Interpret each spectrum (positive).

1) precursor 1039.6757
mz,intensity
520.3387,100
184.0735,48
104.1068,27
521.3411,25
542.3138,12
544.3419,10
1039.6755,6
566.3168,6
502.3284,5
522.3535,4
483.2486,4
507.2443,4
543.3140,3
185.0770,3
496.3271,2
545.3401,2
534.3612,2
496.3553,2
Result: Ion formula probably C52H101N2O14P2+. Much of the strong signal is not assigned to this ion. Elutes at 5.8 min.

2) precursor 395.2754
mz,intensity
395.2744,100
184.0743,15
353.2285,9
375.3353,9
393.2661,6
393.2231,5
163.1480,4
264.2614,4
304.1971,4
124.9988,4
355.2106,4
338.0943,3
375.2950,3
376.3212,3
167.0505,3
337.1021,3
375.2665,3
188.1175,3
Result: Precursor loses HF to 375.2665, C3H6 to 353.2285. By mass alone: 163.1480 C12H19+. Elutes at 5.9 min.

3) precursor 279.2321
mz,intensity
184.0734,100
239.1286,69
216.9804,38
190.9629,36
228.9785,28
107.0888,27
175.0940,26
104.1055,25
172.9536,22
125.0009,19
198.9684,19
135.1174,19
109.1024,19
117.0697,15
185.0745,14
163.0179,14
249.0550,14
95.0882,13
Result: By mass alone: 135.1174 C10H15+. Elutes at 6.0 min.

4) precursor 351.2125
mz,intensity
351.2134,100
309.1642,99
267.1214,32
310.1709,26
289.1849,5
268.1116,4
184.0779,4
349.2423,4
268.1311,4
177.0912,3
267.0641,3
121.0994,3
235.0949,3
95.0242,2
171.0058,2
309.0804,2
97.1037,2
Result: Precursor loses C3H6 to 309.1642. Ranked ion formulas (unconfirmed): C15H31N2O7+ 0.12. Elutes at 6.2 min.

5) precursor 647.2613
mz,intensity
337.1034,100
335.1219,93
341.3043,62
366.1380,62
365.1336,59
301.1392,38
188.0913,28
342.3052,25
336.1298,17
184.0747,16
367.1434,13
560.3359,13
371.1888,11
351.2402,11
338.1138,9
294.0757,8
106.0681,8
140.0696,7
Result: Ion formula probably C38H40NaO8+. This scan alone may not settle the call. Elutes at 6.3 min.
Annotated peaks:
- 365.1336 C20H22NaO5+
- 335.1219 C19H20NaO4+
- 301.1392 C16H22NaO4+

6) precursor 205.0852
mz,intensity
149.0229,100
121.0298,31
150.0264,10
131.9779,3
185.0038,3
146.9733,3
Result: [M+H-H2O]+ of C12H14O4, probably Monobutyl phthalate, CCCCOC(=O)c1ccccc1C(=O)O. This scan alone may not settle the call. Elutes at 6.3 min.
Ranked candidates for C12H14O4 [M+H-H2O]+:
- Monobutyl phthalate, CCCCOC(=O)c1ccccc1C(=O)O, p=0.74
- something else, p=0.26
Annotated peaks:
- 149.0229 C8H5O3+ from *C(=O)c1ccccc1C(=O)O

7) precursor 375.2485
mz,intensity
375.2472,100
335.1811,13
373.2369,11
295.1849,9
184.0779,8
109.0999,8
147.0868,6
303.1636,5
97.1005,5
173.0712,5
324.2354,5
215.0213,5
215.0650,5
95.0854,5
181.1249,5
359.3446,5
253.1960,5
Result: The ion is C21H36NaO4+. This ion alone may not settle the call. Elutes at 6.5 min.

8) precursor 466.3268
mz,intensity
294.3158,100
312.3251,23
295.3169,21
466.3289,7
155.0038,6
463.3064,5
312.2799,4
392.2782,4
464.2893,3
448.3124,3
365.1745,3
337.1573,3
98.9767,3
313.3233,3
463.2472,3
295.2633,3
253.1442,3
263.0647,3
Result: Tentatively the lipid LPE O-18:1 (C23H48NO6P, [M+H]+). This scan alone may not settle the call. Elutes at 6.6 min.
Annotated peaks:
- 466.3289 C23H49NO6P+ precursor
- 312.3251 C20H42NO+
- 294.3158 C20H40N+

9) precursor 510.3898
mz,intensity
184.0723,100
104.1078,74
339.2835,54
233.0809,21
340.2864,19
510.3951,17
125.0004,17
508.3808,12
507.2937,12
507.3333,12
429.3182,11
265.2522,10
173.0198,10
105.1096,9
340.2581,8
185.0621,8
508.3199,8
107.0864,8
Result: Likely formula C26H56NO6P ([M+H]+, ion C26H57NO6P+). Class: Glycerophospholipids. Elutes at 6.6 min.
Annotated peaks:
- 510.3951 C26H57NO6P+ precursor
- 340.2581 C16H39NO4P+
- 265.2522 C18H33O+
- 184.0723 C5H15NO4P+
- 173.0198 C3H10O6P+
- 125.0004 C2H6O4P+
- 107.0864 C8H11+
- 104.1078 C5H14NO+

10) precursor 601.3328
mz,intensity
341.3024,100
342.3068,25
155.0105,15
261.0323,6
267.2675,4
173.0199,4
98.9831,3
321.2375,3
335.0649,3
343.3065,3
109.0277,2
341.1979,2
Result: Likely the lipid LPI 18:0 (C27H53O12P, [M+H]+). Elutes at 6.7 min.
Annotated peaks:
- 341.3024 C21H41O3+
- 267.2675 C18H35O+
- 155.0105 C3H8O5P+

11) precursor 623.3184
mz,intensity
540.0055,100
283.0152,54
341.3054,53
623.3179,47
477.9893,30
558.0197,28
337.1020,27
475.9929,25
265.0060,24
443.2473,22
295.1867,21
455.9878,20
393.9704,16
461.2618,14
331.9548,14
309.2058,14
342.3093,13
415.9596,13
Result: Ion formula probably C27H53NaO12P+. This scan alone may not settle the call. Elutes at 6.7 min.

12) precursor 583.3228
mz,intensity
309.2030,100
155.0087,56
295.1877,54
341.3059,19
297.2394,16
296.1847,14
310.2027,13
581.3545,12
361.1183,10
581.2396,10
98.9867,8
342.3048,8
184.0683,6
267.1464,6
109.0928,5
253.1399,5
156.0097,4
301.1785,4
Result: Likely the lipid LPI 18:0 (C27H53O12P, [M+H-H2O]+). This scan alone may not settle the call. Elutes at 6.7 min.
Annotated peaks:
- 341.3059 C21H41O3+
- 309.2030 C18H29O4+
- 297.2394 C18H33O3+
- 295.1877 C17H27O4+
- 155.0087 C3H8O5P+

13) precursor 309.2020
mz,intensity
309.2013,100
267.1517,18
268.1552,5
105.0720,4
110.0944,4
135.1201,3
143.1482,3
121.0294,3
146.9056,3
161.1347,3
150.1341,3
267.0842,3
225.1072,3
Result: Ion formula probably C16H30NaO4+. This scan alone may not settle the call. Elutes at 6.7 min.

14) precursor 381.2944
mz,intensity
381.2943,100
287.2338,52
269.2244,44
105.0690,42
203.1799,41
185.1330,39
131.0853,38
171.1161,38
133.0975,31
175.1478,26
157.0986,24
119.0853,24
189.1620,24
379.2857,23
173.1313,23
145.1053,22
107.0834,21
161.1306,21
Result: By mass alone: 131.0853 C10H11+, 119.0853 C9H11+. Elutes at 6.8 min.

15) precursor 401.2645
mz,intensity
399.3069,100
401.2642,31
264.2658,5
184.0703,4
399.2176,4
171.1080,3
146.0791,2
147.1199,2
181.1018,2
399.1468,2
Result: Ion formula probably C23H38NaO4+. This scan alone may not settle the call. Much of the strong signal is not assigned to this ion. Elutes at 6.8 min.

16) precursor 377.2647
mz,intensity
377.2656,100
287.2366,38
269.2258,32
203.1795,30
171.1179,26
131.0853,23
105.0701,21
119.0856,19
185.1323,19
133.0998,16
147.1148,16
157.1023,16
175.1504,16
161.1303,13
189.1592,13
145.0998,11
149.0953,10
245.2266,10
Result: Likely the lipid MG 18:2 (C21H38O4, [M+Na]+). This ion alone may not settle the call. Elutes at 6.8 min.
Annotated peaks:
- 377.2656 C21H38NaO4+ precursor
- 287.2366 C20H31O+ (loss of CH7NaO3)
- 269.2258 C20H29+
- 245.2266 C18H29+
- 203.1795 C15H23+
- 185.1323 C14H17+
- 171.1179 C13H15+
- 149.0953 C10H13O+
- 145.0998 C11H13+
- 131.0853 C10H11+
- 119.0856 C9H11+
- 105.0701 C8H9+

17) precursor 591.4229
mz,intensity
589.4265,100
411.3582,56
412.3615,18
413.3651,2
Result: Likely formula C35H58O7 ([M+H]+, ion C35H59O7+). Much of the strong signal is not assigned to this ion. Elutes at 7.1 min.

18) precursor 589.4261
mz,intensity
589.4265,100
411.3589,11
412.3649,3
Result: Likely formula C30H62O9 ([M+Na]+, ion C30H62NaO9+). This ion alone may not settle the call. Elutes at 7.1 min.

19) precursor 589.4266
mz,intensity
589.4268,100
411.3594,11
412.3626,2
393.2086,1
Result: Likely formula C30H62O9 ([M+Na]+, ion C30H62NaO9+). This ion alone may not settle the call. Elutes at 7.1 min.
Annotated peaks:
- 589.4268 C30H62NaO9+ precursor
- 393.2086 C16H34NaO9+

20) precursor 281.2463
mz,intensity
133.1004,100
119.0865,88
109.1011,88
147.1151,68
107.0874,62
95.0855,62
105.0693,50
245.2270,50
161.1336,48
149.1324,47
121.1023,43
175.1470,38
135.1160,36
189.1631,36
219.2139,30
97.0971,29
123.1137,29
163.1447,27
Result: Likely formula C18H32O2 ([M+H]+, ion C18H33O2+). Elutes at 7.2 min.
Annotated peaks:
- 245.2270 C18H29+ (loss of 2 H2O)
- 149.1324 C11H17+
- 147.1151 C11H15+
- 135.1160 C10H15+
- 133.1004 C10H13+
- 121.1023 C9H13+
- 119.0865 C9H11+
- 109.1011 C8H13+
- 105.0693 C8H9+
- 95.0855 C7H11+

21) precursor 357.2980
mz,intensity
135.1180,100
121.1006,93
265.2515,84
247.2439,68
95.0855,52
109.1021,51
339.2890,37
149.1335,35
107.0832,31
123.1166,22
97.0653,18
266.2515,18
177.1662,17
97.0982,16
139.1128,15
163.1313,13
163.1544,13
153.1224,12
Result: The ion is C21H41O4+. Elutes at 7.2 min.
Annotated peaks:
- 339.2890 C21H39O3+ (loss of H2O)
- 265.2515 C18H33O+ (loss of C3H8O3)
- 163.1313 C8H19O3+
- 149.1335 C11H17+
- 139.1128 C9H15O+
- 123.1166 C9H15+
- 121.1006 C9H13+
- 109.1021 C8H13+
- 97.0653 C6H9O+
- 95.0855 C7H11+

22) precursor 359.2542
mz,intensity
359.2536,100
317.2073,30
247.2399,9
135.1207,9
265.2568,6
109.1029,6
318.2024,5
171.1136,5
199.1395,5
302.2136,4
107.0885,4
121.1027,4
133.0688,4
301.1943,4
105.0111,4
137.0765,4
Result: The ion is C21H36NaO3+. This ion alone may not settle the call. Elutes at 7.5 min.

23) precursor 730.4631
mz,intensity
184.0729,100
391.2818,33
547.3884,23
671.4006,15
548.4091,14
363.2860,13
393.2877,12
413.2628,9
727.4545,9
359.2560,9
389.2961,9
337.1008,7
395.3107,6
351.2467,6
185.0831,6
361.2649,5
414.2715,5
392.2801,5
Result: Tentatively the lipid PS 32:3 (C38H68NO10P, [M+H]+). Elutes at 7.5 min.
Annotated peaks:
- 547.3884 C33H56O4P+
- 413.2628 C19H42O7P+
- 395.3107 C24H43O4+
- 392.2801 C23H38NO4+
- 391.2818 C24H39O4+
- 363.2860 C23H39O3+
- 359.2560 C23H35O3+
- 184.0729 C5H15NO4P+

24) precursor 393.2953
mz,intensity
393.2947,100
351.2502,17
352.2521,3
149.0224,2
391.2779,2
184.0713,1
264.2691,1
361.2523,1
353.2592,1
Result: Precursor loses C3H6 to 351.2502. Ranked ion formulas (unconfirmed): C19H41N2O6+ 0.42. Elutes at 7.6 min.

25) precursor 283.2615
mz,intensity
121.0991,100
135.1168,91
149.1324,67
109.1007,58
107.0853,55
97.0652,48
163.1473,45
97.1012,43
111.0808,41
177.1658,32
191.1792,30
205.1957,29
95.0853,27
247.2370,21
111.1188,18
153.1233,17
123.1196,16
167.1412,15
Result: Likely formula C18H34O2 ([M+H]+, ion C18H35O2+). Elutes at 7.6 min.
Annotated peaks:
- 205.1957 C15H25+ (loss of C3H10O2)
- 167.1412 C11H19O+
- 149.1324 C11H17+
- 135.1168 C10H15+
- 111.0808 C7H11O+
- 109.1007 C8H13+
- 107.0853 C8H11+
- 97.1012 C7H13+
- 97.0652 C6H9O+
- 95.0853 C7H11+

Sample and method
Source given for the study: animalia
MS platform: maXis
Preparation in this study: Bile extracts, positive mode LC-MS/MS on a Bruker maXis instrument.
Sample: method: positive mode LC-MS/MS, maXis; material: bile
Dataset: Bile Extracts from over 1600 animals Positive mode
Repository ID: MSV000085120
